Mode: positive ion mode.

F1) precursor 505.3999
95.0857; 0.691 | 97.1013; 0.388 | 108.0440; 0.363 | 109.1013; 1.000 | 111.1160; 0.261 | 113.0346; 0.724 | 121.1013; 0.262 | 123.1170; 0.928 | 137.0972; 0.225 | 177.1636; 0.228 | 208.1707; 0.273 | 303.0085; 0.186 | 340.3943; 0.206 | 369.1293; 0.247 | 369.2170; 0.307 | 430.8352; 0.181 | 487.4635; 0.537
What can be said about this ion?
Candidate ion formulas, none certain: C30H53N2O4+ 0.49. Fragments with one fitting formula: 137.0972 C9H13O+, 123.1170 C9H15+, 121.1013 C9H13+, 111.1160 C8H15+, 109.1013 C8H13+, 97.1013 C7H13+, 95.0857 C7H11+. Retention 2555 s.

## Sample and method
Species: Mus musculus; MERS coronavirus
Acquired on: LTQ Orbitrap Velos
Sample metadata: dose: 5x10^6 pfu; treatment: icMERS-CoV MA1 infection, 5x10^6 pfu; material: lung; time: day 7; method: lipidomics LC-MS/MS positive mode, LTQ Orbitrap Velos, HSS T3; strain: C57BL/6J-hDPP4
Dataset: Mouse lung lipidome response to an icMERS coronavirus MM001
Tags: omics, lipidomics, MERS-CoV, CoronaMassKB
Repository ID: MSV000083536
